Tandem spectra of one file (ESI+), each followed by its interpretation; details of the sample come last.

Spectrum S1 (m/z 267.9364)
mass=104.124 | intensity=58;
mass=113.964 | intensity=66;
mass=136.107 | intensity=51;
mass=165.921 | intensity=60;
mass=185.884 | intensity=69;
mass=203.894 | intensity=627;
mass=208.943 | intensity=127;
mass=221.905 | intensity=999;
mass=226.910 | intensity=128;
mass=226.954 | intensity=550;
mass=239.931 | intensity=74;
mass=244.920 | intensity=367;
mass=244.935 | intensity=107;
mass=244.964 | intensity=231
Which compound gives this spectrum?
Likely inorganic or metal-containing ion. Confidence 0.80. Retention time: 24.7 min.

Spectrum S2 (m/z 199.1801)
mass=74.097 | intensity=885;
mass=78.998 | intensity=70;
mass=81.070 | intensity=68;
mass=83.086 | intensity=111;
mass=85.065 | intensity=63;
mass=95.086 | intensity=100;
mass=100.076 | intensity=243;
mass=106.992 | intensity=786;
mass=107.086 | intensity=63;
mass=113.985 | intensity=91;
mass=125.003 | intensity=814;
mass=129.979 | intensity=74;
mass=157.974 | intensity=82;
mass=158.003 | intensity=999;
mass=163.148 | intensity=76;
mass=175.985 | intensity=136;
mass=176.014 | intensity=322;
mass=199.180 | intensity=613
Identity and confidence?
Peaks explained: 100.076 C5H10NO+, 74.097 C4H12N+. Likely formula C11H22N2O ([M+H]+, ion C11H23N2O+). Much of the strong signal is not assigned to this ion. Retention time: 25.0 min.

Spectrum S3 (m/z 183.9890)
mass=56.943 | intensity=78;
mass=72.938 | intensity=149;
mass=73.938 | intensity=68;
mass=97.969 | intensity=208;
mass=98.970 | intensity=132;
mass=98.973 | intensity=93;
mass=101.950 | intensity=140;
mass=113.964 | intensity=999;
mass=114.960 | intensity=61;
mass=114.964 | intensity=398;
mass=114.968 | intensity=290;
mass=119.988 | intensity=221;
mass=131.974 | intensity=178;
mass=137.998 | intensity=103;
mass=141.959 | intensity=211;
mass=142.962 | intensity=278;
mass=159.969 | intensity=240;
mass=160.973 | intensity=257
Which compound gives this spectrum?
Likely inorganic or metal-containing ion. Confidence 0.80. Retention time: 24.8 min.

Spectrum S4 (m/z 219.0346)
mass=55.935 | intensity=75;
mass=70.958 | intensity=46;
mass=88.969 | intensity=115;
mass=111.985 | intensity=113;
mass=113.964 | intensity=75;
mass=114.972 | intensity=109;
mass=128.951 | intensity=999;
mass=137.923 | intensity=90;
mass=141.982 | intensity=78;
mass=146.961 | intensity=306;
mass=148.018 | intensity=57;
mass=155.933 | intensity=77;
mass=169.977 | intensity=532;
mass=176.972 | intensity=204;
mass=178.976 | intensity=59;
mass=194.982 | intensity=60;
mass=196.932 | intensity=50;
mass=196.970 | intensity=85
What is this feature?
Likely inorganic or metal-containing ion. Confidence 0.80. Retention time: 23.8 min.

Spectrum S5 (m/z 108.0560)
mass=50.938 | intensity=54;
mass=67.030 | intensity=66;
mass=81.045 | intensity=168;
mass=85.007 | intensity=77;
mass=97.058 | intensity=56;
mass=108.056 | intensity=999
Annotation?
Losses from the precursor: HCN to 81.045. Ion formula probably C5H6N3+. Confidence 0.73. Retention time: 24.7 min.

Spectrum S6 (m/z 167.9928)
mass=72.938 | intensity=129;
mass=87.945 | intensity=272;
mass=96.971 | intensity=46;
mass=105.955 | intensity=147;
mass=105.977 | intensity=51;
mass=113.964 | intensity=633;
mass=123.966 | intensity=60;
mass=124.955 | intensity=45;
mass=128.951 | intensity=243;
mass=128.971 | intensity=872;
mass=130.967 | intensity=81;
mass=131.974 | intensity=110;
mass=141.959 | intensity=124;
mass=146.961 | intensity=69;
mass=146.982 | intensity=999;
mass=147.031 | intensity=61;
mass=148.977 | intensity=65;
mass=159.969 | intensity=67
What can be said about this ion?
Likely inorganic or metal-containing ion. Confidence 0.80. Retention time: 24.2 min.

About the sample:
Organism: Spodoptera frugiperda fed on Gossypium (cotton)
Mass spectrometer: Q Exactive
Preparation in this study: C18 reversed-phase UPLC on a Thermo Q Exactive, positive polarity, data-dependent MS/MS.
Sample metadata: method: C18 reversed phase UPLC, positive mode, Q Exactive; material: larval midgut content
Study: Massive Cotton pos gutcontent faeces
